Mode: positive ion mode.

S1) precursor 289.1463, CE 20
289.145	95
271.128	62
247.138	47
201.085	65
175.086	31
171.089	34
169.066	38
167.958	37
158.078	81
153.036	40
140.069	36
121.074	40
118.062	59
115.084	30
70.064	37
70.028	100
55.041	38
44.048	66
Precursor loses C2H2O to 247.138. Small ions: 70.064 C4H8N+, 70.028 C3H4NO+, 44.048 C2H6N+. Often a marker: 70.064 (proline immonium); isomers are possible. RT = 3.9 min

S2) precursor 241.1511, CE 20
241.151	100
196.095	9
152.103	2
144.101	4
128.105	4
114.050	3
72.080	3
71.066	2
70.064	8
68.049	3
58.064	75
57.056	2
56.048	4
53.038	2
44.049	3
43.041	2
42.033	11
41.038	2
Best ion formula, uncertain: C12H21N2O3+. RT = 3.9 min.
Peak assignments: 42.033 C2H4N+ (loss of C10H17NO3); 44.049 C2H6N+ (loss of C10H15NO3); 56.048 C3H6N+ (loss of C9H15NO3); 58.064 C3H8N+ (loss of C9H13NO3); 70.064 C4H8N+ (loss of C8H13NO3); 72.080 C4H10N+ (loss of C8H11NO3); 128.105 C7H14NO+ (loss of C5H7NO2); 144.101 C7H14NO2+ (loss of C5H7NO); 196.095 C10H14NO3+ (loss of C2H7N); 241.151 C12H21N2O3+ (precursor)

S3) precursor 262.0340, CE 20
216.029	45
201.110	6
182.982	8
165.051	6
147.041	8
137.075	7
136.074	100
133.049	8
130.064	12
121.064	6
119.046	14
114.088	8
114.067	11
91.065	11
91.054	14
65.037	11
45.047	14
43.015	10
[M+H]+ of C9H11NO6S, probably tyrosine O-sulfate, NC(Cc1ccc(OS(=O)(=O)O)cc1)C(=O)O. Class: Carboxylic acids and derivatives. RT = 3.9 min.
Peak assignments: 65.037 C5H5+ (loss of C4H7NO6S); 91.054 C7H7+ benzyl/tropylium; 121.064 C8H9O+ (loss of CH3NO5S); 130.064 C9H8N+ (loss of H4O6S); 133.049 C5H9O4+ (loss of C4H3NO2S); 136.074 C8H10NO+ tyrosine immonium; 216.029 C8H10NO4S+ (loss of CH2O2)
Possible structures for C9H11NO6S [M+H]+ (probability): tyrosine O-sulfate, NC(Cc1ccc(OS(=O)(=O)O)cc1)C(=O)O: 70%; N-sulfotyrosine, O=C(O)C(Cc1ccc(O)cc1)NS(=O)(=O)O: 3%; not listed: 27%

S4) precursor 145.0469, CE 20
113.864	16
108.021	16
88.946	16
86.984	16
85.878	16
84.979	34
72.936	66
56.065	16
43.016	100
The ion is C6H9O4+. This scan alone may not settle the call. Some main peaks are unassigned, so the spectrum may be mixed. RT = 3.9 min

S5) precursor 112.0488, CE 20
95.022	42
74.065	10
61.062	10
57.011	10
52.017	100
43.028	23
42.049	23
Tentatively Cytosine, N=c1ccnc(O)[nH]1 (C4H5N3O, [M+H]+). Class: Diazines. This scan alone may not settle the call. RT = 3.9 min.
Peak assignments: 52.017 C3H2N+ (loss of CH4N2O); 95.022 C4H3N2O+ (loss of NH3)
Possible structures for C4H5N3O [M+H]+ (probability): Cytosine, N=c1ccnc(O)[nH]1: 59%; 1-hydroxypyrimidin-4-imine, N=c1ccn(O)cn1: 8%; not listed: 33%

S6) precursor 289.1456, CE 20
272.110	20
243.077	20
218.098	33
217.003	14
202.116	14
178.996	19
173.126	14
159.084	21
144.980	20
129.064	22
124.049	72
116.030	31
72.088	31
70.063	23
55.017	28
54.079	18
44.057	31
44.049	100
Small ions: 55.017 C3H3O+, 44.049 C2H6N+. RT = 3.9 min

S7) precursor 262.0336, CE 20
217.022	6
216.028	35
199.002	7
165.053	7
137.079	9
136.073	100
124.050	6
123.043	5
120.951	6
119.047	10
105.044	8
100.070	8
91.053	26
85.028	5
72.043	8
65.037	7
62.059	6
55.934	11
The ion is C9H12NO6S+. This scan alone may not settle the call. RT = 3.9 min

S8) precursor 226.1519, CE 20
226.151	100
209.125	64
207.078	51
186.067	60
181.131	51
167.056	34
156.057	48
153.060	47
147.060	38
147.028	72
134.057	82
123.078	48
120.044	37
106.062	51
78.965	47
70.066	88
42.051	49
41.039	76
Precursor loses NH3 to 209.125, CH3NO to 181.131. Small ions: 70.066 C4H8N+, 41.039 C3H5+. Often a marker: 70.066 (proline immonium); isomers are possible. RT = 4.0 min

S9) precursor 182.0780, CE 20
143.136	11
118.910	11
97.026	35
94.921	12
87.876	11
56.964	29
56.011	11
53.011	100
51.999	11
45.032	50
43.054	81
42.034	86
Best ion formula, uncertain: C9H12NO3+. This scan alone may not settle the call. RT = 4.0 min.
Peak assignments: 42.034 C2H4N+ (loss of C7H8O3); 43.054 C3H7+ (loss of C6H5NO3); 45.032 C2H5O+ (loss of C7H7NO2); 56.011 C2H2NO+ (loss of C7H10O2); 97.026 C5H5O2+ (loss of C4H7NO)

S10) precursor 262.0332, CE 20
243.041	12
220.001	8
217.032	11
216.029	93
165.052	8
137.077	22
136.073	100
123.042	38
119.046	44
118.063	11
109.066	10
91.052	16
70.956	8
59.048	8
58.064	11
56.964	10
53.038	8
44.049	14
The ion is C9H12NO6S+. Class: Carboxylic acids and derivatives. RT = 4.0 min.
Peak assignments: 44.049 C2H6N+; 53.038 C4H5+; 58.064 C3H8N+; 59.048 C3H7O+; 91.052 C7H7+ (loss of C2H5NO6S); 109.066 C7H9O+ (loss of C2H3NO5S); 123.042 C7H7O2+ (loss of C2H5NO4S); 165.052 C9H9O3+ (loss of H3NO3S); 216.029 C8H10NO4S+ (loss of CH2O2)

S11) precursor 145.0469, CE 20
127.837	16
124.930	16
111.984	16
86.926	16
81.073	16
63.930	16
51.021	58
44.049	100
The ion is C6H9O4+. This scan alone may not settle the call. Some main peaks are unassigned, so the spectrum may be mixed. RT = 4.0 min

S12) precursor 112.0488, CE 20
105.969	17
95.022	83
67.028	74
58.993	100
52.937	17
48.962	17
The ion is C4H6N3O+. Class: Diazines. This scan alone may not settle the call. RT = 4.0 min.
Peak assignments: 67.028 C3H3N2+ (loss of CH3NO); 95.022 C4H3N2O+ (loss of NH3)

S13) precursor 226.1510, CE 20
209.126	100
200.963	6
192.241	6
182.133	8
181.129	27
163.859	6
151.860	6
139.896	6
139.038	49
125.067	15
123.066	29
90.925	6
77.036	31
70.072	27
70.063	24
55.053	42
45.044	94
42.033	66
Best ion formula, uncertain: C11H20N3O2+. This scan alone may not settle the call. RT = 4.0 min.
Peak assignments: 42.033 C2H4N+ (loss of C9H16N2O2); 55.053 C4H7+ (loss of C7H13N3O2); 209.126 C11H17N2O2+ (loss of NH3)

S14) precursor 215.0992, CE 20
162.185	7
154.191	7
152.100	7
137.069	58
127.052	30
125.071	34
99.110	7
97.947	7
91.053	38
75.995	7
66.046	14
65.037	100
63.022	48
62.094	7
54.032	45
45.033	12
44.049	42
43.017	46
Formula candidates: C9H15N2O4+ 0.31. Small ions: 54.032 C3H4N+, 45.033 C2H5O+, 44.049 C2H6N+, 43.017 C2H3O+. RT = 4.0 min

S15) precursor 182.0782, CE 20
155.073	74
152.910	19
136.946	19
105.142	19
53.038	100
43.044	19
Best ion formula, uncertain: C9H12NO3+. This scan alone may not settle the call. RT = 4.0 min

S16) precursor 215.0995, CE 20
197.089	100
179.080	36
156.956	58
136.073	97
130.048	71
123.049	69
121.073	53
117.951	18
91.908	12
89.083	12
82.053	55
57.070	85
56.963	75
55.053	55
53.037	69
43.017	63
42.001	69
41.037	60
Formula candidates: C9H15N2O4+ 0.73. Top candidate: [M+H]+ of C9H14N2O4. If C9H15N2O4+: fragments: 197.089 C9H13N2O3+, 179.080 C9H11N2O2+, 136.073 C8H10NO+, 130.048 C5H8NO3+, 57.070 C4H9+, 55.053 C4H7+, 53.037 C4H5+, 43.017 C2H3O+, 41.037 C3H5+. Precursor loses H2O to 197.089, 2 H2O to 179.080. RT = 4.0 min

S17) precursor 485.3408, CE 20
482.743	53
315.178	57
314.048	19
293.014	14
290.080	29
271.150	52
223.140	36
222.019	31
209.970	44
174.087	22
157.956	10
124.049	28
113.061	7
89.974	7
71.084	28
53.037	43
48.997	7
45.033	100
Small ions: 71.084 C5H11+, 45.033 C2H5O+. RT = 4.0 min

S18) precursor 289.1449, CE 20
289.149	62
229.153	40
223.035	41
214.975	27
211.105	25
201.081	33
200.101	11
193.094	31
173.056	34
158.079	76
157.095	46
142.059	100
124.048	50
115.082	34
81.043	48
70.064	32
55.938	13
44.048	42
Small ions: 70.064 C4H8N+, 44.048 C2H6N+. Often a marker: 70.064 (proline immonium); isomers are possible. RT = 4.0 min

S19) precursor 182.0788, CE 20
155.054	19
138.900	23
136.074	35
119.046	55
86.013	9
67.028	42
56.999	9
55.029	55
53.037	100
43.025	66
Best ion formula, uncertain: C9H12NO3+. This scan alone may not settle the call. Some main peaks are unassigned, so the spectrum may be mixed. RT = 4.0 min

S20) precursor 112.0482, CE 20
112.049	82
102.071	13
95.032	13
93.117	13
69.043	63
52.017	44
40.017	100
Precursor loses HNCO to 69.043. Small ions: 69.043 C3H5N2+, 52.017 C3H2N+, 40.017 C2H2N+. RT = 4.0 min

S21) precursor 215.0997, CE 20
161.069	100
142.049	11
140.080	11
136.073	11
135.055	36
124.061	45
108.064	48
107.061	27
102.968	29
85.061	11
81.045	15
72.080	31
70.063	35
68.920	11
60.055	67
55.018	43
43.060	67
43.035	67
Precursor loses 3 H2O to 161.069. Small ions: 108.064 C3H10NO3+, 72.080 C4H10N+, 70.063 C4H8N+. Often a marker: 70.063 (proline immonium); isomers are possible. RT = 4.0 min

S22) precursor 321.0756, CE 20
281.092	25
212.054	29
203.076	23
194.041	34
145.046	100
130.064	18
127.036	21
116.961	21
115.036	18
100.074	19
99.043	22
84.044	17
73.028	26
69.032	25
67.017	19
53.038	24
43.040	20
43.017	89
Best ion formula, uncertain: C12H17O10+. This scan alone may not settle the call. RT = 4.0 min

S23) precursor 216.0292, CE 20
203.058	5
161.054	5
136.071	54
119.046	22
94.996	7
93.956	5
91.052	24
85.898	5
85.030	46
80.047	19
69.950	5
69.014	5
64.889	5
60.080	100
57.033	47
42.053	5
Formula candidates: C6H11NNaO4S+ 0.10. Small ions: 85.030 C4H5O2+, 57.033 C3H5O+. Often a marker: 85.030 (the acylcarnitine marker); isomers are possible. RT = 4.0 min

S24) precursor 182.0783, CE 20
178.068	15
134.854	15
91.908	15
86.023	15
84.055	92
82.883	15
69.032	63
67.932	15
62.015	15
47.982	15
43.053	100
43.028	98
Best ion formula, uncertain: C9H12NO3+. This scan alone may not settle the call. RT = 4.0 min.
Peak assignments: 43.053 C3H7+ (loss of C6H5NO3); 69.032 C4H5O+ (loss of C5H7NO2); 86.023 C3H4NO2+ (loss of C6H8O)

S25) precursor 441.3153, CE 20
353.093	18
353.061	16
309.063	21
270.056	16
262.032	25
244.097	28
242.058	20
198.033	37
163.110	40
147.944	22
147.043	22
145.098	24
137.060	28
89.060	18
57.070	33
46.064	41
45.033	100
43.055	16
Small ions: 89.060 C4H9O2+, 57.070 C4H9+, 46.064 C2H8N+, 45.033 C2H5O+, 43.055 C3H7+. Often a marker: 89.060 (polyethylene glycol unit); isomers are possible. The spectrum may be mixed. RT = 4.0 min

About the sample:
Source: Homo sapiens
Mass spectrometer: Bruker TIMS tof MS
Preparation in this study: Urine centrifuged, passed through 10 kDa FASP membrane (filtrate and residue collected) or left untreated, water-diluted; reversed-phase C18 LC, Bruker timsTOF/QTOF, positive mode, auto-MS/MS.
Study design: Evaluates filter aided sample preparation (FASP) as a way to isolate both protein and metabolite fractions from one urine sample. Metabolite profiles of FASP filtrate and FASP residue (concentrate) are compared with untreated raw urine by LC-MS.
Extract: untreated raw urine
Material: urine
Sample: chromatography: Reversed phase; Bruker Intensity Solo 1.8 C18-2 (2.1 × 100 mm 1.8 μm 90 Å); sample source: Urine
Title: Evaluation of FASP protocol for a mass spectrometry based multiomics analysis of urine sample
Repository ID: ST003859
